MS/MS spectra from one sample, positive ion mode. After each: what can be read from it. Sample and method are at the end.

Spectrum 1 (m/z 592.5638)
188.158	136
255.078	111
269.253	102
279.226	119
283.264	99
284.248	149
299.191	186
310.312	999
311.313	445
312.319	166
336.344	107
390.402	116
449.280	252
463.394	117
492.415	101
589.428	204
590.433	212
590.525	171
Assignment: Tentative composition C38H74NO3+. A better scan would help confirm this. Some main peaks are unassigned, so the spectrum may be mixed. Elutes at 11.3 min.

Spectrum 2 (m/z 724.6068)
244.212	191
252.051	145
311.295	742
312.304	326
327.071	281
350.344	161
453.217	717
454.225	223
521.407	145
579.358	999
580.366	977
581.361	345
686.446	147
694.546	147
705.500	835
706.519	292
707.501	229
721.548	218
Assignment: Tentative composition C43H82NO7+. A better scan would help confirm this. Some main peaks are unassigned, so the spectrum may be mixed. Elutes at 11.9 min.

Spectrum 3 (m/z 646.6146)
191.180	87	C14H23+
202.038	71
212.165	65	C12H22NO2+
279.935	62
280.266	63
282.274	108
351.289	80	C22H39O3+
352.290	57
364.358	999	C24H46NO+
365.360	387
369.316	71
376.281	71
485.384	78
519.286	70
533.022	60
549.316	65
607.484	60
628.490	69
Assignment: Tentative composition C42H80NO3+. A better scan would help confirm this. Elutes at 11.9 min.

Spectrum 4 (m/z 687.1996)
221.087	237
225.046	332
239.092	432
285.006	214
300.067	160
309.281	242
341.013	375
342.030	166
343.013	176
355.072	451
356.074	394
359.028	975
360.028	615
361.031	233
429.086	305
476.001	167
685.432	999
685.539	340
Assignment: Reads as siloxane background ion. Elutes at 11.9 min.

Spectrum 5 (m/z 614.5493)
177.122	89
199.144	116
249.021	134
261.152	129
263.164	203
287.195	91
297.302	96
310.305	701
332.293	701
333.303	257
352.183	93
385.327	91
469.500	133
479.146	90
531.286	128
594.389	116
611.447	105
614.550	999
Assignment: Tentative composition C38H73NNaO3+. Another ion of the same compound would help confirm this. Elutes at 10.9 min.

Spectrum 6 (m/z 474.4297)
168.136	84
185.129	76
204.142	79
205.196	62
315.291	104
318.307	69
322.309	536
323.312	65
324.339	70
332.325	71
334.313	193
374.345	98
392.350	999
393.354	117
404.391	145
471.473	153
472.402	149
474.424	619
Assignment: Ranked ion formulas (unconfirmed): C31H56NO2+, score 0.37. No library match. Elutes at 10.8 min.

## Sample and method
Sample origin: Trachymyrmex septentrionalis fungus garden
Acquired on: maXis
Sample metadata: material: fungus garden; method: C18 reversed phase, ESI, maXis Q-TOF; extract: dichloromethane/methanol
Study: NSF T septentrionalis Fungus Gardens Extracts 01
